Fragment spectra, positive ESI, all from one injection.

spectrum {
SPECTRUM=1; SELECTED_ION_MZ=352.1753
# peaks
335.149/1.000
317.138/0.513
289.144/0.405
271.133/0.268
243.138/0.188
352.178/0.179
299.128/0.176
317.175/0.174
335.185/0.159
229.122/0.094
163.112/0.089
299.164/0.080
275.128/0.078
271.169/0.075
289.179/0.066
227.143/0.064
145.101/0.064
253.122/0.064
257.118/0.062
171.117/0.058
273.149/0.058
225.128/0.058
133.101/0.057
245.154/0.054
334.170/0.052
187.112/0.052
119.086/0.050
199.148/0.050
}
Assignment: C18H26NO6+; most likely C18H22O6 as [M+NH4]+. No structure assigned. Estimated probability 0.99. Elutes at 397 s.
Peak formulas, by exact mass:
- 352.178 precursor
- 317.138 C18H21O5+ (loss of H2O + NH3)
- 299.128 C18H19O4+ (loss of 2 H2O + NH3)
- 289.144 C17H21O4+ (loss of CH5NO2)
- 275.128 C16H19O4+ (loss of C2H7NO2)
- 273.149 C17H21O3+ (loss of CH5NO3)
- 271.133 C17H19O3+ (loss of CH7NO3)
- 257.118 C16H17O3+ (loss of C2H9NO3)
- 253.122 C17H17O2+ (loss of CH9NO4)
- 245.154 C16H21O2+
- 243.138 C16H19O2+
- 229.122 C15H17O2+
- 227.143 C16H19O+
- 225.128 C16H17O+
- 199.148 C15H19+
- 187.112 C13H15O+
- 171.117 C13H15+
- 163.112 C11H15O+
- 145.101 C11H13+
- 133.101 C10H13+
- 119.086 C9H11+

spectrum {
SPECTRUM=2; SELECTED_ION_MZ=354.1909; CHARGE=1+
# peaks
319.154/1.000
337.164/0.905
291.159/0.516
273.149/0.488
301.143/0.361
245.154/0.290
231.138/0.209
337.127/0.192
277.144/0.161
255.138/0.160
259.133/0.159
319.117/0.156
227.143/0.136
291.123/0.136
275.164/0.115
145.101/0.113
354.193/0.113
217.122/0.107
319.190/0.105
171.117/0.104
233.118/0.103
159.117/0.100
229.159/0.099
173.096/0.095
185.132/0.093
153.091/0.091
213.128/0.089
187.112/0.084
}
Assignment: C18H28NO6+; most likely C18H24O6 as [M+NH4]+. No structure assigned. Elutes at 398 s.

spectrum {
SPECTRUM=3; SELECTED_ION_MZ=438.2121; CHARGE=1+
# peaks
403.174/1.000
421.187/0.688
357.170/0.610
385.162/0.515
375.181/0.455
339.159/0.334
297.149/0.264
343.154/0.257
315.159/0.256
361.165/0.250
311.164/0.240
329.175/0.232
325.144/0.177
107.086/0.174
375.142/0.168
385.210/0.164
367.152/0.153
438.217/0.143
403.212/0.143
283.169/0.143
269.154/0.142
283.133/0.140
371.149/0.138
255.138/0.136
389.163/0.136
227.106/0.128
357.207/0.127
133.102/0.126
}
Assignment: C22H32NO8+; most likely C22H28O8 as [M+NH4]+. No structure assigned. Estimated probability 0.98. Elutes at 399 s.
Peak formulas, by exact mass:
- 438.217 precursor
- 421.187 C22H29O8+ (loss of NH3)
- 385.210 C19H31NO7+•
- 375.181 C21H27O6+ (loss of CH5NO2)
- 371.149 C21H23O6+ (loss of CH9NO2)
- 361.165 C20H25O6+ (loss of C2H7NO2)
- 357.170 C21H25O5+ (loss of CH7NO3)
- 343.154 C20H23O5+ (loss of C2H9NO3)
- 325.144 C20H21O4+
- 311.164 C20H23O3+
- 297.149 C19H21O3+
- 283.169 C19H23O2+
- 269.154 C18H21O2+
- 133.102 C10H13+
- 107.086 C8H11+

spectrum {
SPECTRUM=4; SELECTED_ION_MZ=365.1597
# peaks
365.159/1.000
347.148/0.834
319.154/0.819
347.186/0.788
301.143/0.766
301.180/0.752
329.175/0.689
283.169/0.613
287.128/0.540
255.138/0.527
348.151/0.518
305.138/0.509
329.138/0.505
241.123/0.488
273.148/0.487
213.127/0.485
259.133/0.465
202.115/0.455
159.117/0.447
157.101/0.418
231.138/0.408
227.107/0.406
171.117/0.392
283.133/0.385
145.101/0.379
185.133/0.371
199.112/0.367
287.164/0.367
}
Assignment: C19H25O7+; most likely C19H24O7 as [M+H]+. No structure assigned. Elutes at 400 s.

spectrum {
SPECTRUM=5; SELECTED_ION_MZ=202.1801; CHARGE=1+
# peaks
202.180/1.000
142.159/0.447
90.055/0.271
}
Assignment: C11H24NO2+; most likely C11H23NO2 as [M+H]+. No structure assigned. Estimated probability 0.88. Elutes at 400 s.
Peak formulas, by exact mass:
- 202.180 precursor
- 142.159 C9H20N+ (loss of C2H4O2)
- 90.055 C3H8NO2+

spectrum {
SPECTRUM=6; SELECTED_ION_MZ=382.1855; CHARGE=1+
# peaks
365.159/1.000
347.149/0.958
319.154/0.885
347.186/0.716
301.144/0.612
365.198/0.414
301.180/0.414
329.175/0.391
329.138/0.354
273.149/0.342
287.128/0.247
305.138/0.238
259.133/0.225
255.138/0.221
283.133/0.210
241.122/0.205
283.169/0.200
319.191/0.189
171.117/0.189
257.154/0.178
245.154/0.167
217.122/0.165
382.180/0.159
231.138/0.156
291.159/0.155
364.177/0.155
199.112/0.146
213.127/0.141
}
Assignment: C19H28NO7+; most likely C19H24O7 as [M+NH4]+. No structure assigned. Estimated probability 0.95. Elutes at 401 s.
Peak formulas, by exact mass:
- 364.177 C19H26NO6+ (loss of H2O)
- 329.138 C19H21O5+ (loss of 2 H2O + NH3)
- 319.154 C18H23O5+ (loss of CH5NO2)
- 305.138 C17H21O5+ (loss of C2H7NO2)
- 301.144 C18H21O4+ (loss of CH7NO3)
- 291.159 C17H23O4+ (loss of C2H5NO3)
- 287.128 C17H19O4+ (loss of C2H9NO3)
- 283.133 C18H19O3+ (loss of CH9NO4)
- 273.149 C17H21O3+
- 259.133 C16H19O3+
- 257.154 C17H21O2+
- 245.154 C16H21O2+
- 241.122 C16H17O2+
- 231.138 C15H19O2+
- 217.122 C14H17O2+
- 199.112 C14H15O+
- 171.117 C13H15+

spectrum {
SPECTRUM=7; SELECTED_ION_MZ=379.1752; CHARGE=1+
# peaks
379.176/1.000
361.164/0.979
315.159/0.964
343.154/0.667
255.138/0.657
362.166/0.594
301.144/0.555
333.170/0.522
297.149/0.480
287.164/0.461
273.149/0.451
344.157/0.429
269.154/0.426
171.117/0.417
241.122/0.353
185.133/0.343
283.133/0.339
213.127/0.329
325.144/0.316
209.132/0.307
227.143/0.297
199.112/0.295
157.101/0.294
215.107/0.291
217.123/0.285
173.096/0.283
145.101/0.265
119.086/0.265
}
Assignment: C20H27O7+; most likely C20H26O7 as [M+H]+. No structure assigned. Estimated probability 0.92. Elutes at 402 s.
Peak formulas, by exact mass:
- 379.176 precursor
- 343.154 C20H23O5+ (loss of 2 H2O)
- 333.170 C19H25O5+ (loss of CH2O2)
- 325.144 C20H21O4+ (loss of 3 H2O)
- 315.159 C19H23O4+ (loss of CH2O2 + H2O)
- 301.144 C18H21O4+ (loss of C2H6O3)
- 297.149 C19H21O3+ (loss of CH6O4)
- 287.164 C18H23O3+ (loss of C2H4O4)
- 283.133 C18H19O3+ (loss of C2H8O4)
- 273.149 C17H21O3+
- 269.154 C18H21O2+
- 255.138 C17H19O2+
- 241.122 C16H17O2+
- 217.123 C14H17O2+
- 215.107 C14H15O2+
- 213.127 C15H17O+
- 199.112 C14H15O+
- 185.133 C14H17+
- 173.096 C12H13O+
- 171.117 C13H15+
- 157.101 C12H13+
- 145.101 C11H13+
- 119.086 C9H11+

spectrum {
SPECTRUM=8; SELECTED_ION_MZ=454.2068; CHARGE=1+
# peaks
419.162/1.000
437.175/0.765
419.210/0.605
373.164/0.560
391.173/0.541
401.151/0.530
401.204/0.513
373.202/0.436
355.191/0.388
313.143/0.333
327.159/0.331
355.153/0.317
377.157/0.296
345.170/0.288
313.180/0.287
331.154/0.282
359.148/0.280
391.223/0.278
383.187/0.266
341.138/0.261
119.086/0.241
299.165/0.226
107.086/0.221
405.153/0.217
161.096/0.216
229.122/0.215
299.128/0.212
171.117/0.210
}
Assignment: Ion formula C22H32NO9+; adduct and structure open. This scan alone may not settle the call. Elutes at 402 s.

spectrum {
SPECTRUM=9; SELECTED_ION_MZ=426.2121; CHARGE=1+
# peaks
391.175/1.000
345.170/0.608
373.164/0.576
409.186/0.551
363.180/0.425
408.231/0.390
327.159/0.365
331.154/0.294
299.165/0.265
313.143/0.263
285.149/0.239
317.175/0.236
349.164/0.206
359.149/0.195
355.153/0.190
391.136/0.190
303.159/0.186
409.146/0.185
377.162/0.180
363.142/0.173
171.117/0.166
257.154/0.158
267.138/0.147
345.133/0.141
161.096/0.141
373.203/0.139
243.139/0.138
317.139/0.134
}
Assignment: C21H32NO8+; most likely C21H28O8 as [M+NH4]+. No structure assigned. Estimated probability 0.96. Elutes at 403 s.
Peak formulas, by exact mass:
- 409.186 C21H29O8+ (loss of NH3)
- 377.162 C20H25O7+ (loss of CH7NO)
- 363.180 C20H27O6+ (loss of CH5NO2)
- 359.149 C20H23O6+ (loss of CH9NO2)
- 345.170 C20H25O5+ (loss of CH7NO3)
- 331.154 C19H23O5+ (loss of C2H9NO3)
- 327.159 C20H23O4+ (loss of CH9NO4)
- 317.175 C19H25O4+
- 317.139 C18H21O5+
- 303.159 C18H23O4+
- 299.165 C19H23O3+
- 285.149 C18H21O3+
- 267.138 C18H19O2+
- 257.154 C17H21O2+
- 243.139 C16H19O2+
- 171.117 C13H15+
- 161.096 C11H13O+

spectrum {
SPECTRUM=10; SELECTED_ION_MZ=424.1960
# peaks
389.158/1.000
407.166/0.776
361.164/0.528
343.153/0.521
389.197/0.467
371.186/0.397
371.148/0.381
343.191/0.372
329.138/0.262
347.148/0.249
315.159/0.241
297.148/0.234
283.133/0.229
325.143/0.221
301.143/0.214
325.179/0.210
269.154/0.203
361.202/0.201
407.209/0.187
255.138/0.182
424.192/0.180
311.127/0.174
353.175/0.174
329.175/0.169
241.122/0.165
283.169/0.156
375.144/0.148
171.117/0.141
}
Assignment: Ion formula C21H30NO8+; adduct and structure open. This scan alone may not settle the call. Elutes at 404 s.

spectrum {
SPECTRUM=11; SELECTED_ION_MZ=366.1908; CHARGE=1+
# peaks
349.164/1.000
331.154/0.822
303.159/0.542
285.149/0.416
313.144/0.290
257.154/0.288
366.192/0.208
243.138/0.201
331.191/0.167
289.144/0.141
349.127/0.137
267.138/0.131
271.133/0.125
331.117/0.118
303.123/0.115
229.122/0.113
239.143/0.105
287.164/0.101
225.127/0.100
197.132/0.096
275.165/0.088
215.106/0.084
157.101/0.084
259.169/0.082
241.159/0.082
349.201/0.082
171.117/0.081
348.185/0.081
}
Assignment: C19H28NO6+; most likely C19H24O6 as [M+NH4]+. No structure assigned. Estimated probability 0.99. Elutes at 404 s.
Peak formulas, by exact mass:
- 366.192 precursor
- 331.154 C19H23O5+ (loss of H2O + NH3)
- 313.144 C19H21O4+ (loss of 2 H2O + NH3)
- 303.159 C18H23O4+ (loss of CH5NO2)
- 303.123 C17H19O5+ (loss of C2H9NO)
- 289.144 C17H21O4+ (loss of C2H7NO2)
- 285.149 C18H21O3+ (loss of CH7NO3)
- 275.165 C17H23O3+ (loss of C2H5NO3)
- 271.133 C17H19O3+ (loss of C2H9NO3)
- 267.138 C18H19O2+ (loss of CH9NO4)
- 257.154 C17H21O2+
- 243.138 C16H19O2+
- 241.159 C17H21O+
- 239.143 C17H19O+
- 229.122 C15H17O2+
- 225.127 C16H17O+
- 197.132 C15H17+
- 171.117 C13H15+
- 157.101 C12H13+

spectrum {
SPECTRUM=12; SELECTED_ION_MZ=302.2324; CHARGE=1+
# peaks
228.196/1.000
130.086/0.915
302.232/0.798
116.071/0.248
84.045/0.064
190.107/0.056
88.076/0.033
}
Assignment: Ion formula C16H32NO4+; adduct and structure open. Estimated probability 1.00. Elutes at 406 s.
Peak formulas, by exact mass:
- 302.232 precursor
- 190.107 C8H16NO4+
- 130.086 C6H12NO2+
- 116.071 C5H10NO2+
- 84.045 C4H6NO+

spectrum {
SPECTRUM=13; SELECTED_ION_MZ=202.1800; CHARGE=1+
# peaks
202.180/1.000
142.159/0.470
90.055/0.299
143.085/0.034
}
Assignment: C11H24NO2+; most likely C11H23NO2 as [M+H]+. No structure assigned. Estimated probability 0.86. Elutes at 406 s.
Peak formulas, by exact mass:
- 202.180 precursor
- 142.159 C9H20N+ (loss of C2H4O2)
- 90.055 C3H8NO2+

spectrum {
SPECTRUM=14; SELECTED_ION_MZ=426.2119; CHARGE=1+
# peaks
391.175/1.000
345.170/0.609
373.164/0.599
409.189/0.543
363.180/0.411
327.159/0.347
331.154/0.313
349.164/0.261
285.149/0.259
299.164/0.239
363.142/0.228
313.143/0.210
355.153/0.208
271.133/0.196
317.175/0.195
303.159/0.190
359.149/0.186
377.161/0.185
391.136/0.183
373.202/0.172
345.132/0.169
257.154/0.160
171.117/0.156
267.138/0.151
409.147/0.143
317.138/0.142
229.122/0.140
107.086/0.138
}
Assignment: C21H32NO8+; most likely C21H28O8 as [M+NH4]+. No structure assigned. Elutes at 409 s.

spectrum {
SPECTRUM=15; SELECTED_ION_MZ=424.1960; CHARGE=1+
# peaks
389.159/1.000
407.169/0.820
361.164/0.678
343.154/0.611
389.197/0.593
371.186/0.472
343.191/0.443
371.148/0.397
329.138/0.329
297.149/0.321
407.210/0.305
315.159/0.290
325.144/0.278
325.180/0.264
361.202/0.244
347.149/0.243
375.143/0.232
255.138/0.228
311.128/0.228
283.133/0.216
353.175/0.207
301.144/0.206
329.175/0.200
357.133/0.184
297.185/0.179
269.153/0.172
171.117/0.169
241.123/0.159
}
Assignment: C21H30NO8+; most likely C21H26O8 as [M+NH4]+. No structure assigned. Elutes at 410 s.

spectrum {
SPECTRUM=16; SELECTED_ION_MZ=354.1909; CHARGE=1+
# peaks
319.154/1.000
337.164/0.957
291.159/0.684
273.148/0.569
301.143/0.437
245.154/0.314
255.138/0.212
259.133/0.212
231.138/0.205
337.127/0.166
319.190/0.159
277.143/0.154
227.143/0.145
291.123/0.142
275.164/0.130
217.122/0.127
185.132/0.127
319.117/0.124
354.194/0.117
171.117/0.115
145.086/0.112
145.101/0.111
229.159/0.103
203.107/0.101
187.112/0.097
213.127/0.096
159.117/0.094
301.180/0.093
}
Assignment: C18H28NO6+; most likely C18H24O6 as [M+NH4]+. No structure assigned. Elutes at 412 s.

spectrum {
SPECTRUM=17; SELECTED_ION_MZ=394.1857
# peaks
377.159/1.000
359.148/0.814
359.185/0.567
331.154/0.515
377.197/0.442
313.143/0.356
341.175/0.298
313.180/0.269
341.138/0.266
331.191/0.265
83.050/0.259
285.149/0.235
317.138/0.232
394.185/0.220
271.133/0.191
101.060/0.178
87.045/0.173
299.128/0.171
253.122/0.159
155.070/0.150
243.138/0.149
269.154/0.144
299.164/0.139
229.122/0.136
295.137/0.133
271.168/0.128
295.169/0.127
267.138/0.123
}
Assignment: C20H28NO7+; most likely C20H24O7 as [M+NH4]+. No structure assigned. Elutes at 412 s.

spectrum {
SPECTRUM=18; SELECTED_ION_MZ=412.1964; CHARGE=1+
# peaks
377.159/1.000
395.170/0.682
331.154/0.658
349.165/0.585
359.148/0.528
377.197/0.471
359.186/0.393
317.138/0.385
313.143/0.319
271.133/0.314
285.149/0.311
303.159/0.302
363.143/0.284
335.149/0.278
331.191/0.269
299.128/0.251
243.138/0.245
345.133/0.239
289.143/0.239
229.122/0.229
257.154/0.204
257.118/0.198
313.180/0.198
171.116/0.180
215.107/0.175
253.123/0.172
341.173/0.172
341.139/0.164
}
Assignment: C20H30NO8+; most likely C20H26O8 as [M+NH4]+. No structure assigned. Elutes at 413 s.

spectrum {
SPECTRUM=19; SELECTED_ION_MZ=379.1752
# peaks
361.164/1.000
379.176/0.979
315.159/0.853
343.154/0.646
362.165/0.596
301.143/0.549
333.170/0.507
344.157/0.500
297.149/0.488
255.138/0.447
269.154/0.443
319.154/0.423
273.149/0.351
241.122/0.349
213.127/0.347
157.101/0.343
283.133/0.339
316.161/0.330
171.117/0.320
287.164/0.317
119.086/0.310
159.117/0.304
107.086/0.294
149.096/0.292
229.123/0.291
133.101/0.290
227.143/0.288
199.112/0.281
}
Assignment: C20H27O7+; most likely C20H26O7 as [M+H]+. No structure assigned. Estimated probability 0.95. Elutes at 414 s.
Peak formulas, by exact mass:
- 379.176 precursor
- 343.154 C20H23O5+ (loss of 2 H2O)
- 333.170 C19H25O5+ (loss of CH2O2)
- 319.154 C18H23O5+ (loss of C2H4O2)
- 315.159 C19H23O4+ (loss of CH2O2 + H2O)
- 297.149 C19H21O3+ (loss of CH6O4)
- 283.133 C18H19O3+ (loss of C2H8O4)
- 273.149 C17H21O3+
- 269.154 C18H21O2+
- 229.123 C15H17O2+
- 227.143 C16H19O+
- 213.127 C15H17O+
- 199.112 C14H15O+
- 171.117 C13H15+
- 159.117 C12H15+
- 157.101 C12H13+
- 149.096 C10H13O+
- 133.101 C10H13+
- 119.086 C9H11+
- 107.086 C8H11+

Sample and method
Source given for the study: environmental samples
MS platform: Q Exactive
Preparation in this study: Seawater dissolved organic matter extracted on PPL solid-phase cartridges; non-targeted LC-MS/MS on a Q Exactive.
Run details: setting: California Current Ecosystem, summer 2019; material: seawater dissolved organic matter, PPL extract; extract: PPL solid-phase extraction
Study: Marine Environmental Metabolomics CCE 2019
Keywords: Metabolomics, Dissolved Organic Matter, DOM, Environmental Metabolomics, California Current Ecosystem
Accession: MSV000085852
